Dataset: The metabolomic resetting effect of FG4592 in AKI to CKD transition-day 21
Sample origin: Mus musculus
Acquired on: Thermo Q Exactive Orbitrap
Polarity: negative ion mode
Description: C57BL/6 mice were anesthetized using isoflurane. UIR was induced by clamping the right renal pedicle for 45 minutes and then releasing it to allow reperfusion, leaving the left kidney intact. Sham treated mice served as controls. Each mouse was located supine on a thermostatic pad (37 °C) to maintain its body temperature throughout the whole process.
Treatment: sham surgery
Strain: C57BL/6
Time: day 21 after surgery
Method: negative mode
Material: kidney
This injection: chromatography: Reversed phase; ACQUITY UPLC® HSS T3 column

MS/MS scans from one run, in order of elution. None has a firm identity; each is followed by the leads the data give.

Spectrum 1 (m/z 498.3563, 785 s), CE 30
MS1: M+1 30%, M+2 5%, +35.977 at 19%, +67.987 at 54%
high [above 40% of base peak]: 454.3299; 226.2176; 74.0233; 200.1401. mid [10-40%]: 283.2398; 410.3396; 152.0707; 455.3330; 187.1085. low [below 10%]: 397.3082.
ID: C26H48N3O6-; most likely C26H49N3O6 as [M-H]-. No structure assigned.
Peak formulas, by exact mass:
226.2176 C14H28NO-
187.1085 C8H15N2O3-
152.0707 C8H10NO2-
74.0233 C2H4NO2-

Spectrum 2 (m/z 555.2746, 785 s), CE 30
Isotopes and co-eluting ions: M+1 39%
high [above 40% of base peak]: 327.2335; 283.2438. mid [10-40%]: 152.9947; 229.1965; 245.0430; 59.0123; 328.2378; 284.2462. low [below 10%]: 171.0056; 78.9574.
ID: A weak lead: LPG 22:6, C28H45O9P, [M-H]-.

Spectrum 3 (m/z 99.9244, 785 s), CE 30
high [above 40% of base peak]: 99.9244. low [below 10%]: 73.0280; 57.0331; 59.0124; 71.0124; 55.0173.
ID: Formula: undetermined. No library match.

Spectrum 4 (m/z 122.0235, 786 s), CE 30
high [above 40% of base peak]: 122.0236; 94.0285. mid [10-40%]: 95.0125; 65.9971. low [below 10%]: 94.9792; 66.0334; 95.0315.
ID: C6H4NO2-; most likely C6H5NO2 as [M-H]-. No structure assigned. The spectrum may be mixed.
Peak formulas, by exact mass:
122.0236 precursor
95.0125 C5H3O2-
94.0285 C5H4NO-
66.0334 C4H4N-
65.9971 C3NO-

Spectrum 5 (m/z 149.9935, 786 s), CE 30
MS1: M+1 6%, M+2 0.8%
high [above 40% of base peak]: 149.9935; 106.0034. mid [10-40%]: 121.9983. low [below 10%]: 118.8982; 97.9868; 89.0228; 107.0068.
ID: C5N3O3-; most likely C5HN3O3 as [M-H]-. No structure assigned.
Ranked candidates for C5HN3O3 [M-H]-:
0.06 [1,3]oxazolo[5,4-d]pyrimidine-2,5-dione, O=C1N=CC2=NC(=O)OC2=N1
0.05 [1,2]oxazolo[3,4-d]pyridazine-3,7-dione, O=C1N=NC=C2C(=O)ON=C12
0.89 something else
Peak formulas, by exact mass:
149.9935 precursor
121.9983 C4N3O2-
106.0034 C4N3O-

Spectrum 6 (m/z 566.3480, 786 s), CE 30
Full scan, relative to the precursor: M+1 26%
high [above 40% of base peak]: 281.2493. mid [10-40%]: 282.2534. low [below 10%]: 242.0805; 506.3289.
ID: Ion formula C27H53NO9P-; adduct and structure open.

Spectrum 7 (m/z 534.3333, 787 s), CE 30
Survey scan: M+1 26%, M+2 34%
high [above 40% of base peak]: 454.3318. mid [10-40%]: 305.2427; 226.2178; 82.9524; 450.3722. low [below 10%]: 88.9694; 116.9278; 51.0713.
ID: Ion formula probably C26H49ClN3O6-. This ion alone may not settle the call.

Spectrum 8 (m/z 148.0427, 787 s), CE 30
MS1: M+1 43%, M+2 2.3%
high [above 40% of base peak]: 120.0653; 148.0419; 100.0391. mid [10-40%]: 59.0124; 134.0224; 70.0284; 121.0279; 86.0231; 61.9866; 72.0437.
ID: Losses from the precursor: CH4S to 100.0391. Low-mass fragments fit 86.0231 C3H4NO2-, 72.0437 C3H6NO-, 70.0284 C3H4NO-, 59.0124 C2H3O2-. Formula: undetermined. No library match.

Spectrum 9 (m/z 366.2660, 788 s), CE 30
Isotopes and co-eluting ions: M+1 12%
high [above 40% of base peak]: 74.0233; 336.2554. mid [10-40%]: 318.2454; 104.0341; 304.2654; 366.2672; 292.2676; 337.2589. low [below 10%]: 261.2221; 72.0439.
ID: A weak lead: FA 18:2 amide of serine, C21H37NO4, [M-H]-.

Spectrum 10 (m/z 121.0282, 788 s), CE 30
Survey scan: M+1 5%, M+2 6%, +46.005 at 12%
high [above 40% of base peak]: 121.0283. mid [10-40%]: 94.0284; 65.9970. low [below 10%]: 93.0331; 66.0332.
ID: Ion formula probably C7H5O2-.

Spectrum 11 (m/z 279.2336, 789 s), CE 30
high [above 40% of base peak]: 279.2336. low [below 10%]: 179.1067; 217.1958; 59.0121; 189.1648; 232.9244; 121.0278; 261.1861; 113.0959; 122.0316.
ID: Candidate ion formulas, none certain: C18H31O2-, score 0.60. If right, neutral C18H32O2, [M-H]-. Under C18H31O2-: peaks explained: 217.1958 C16H25-, 189.1648 C14H21-, 179.1067 C11H15O2-, 113.0959 C7H13O-, 59.0121 C2H3O2-. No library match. The spectrum may be mixed.

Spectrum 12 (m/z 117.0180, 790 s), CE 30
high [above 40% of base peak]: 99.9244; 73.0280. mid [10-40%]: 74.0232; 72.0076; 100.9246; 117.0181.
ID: C4H5O4-; most likely C4H6O4 as [M-H]-. No structure assigned. The spectrum may be mixed.

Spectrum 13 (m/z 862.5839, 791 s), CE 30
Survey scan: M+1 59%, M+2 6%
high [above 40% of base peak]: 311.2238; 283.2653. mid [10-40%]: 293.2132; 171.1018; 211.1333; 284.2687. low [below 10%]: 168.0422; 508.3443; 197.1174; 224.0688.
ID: Likely the lipid PC 36:2;O2 (C44H84NO10P, [M+HCOO]-).
Peak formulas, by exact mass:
508.3443 C25H50NO9-
211.1333 C12H19O3-
197.1174 C11H17O3-
171.1018 C9H15O3-

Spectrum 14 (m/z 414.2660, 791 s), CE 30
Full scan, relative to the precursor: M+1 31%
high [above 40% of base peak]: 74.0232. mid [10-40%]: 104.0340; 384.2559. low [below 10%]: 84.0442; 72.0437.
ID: Likely the lipid FA 22:6 amide of serine (C25H37NO4, [M-H]-).
Peak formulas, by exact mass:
104.0340 C3H6NO3-
84.0442 C4H6NO-
74.0232 C2H4NO2-
72.0437 C3H6NO-

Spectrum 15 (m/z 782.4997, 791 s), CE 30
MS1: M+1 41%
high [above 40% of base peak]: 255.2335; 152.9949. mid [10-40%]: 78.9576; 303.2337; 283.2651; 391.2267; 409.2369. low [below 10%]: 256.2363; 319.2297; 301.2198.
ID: Ion formula C42H73NO10P-; adduct and structure open.
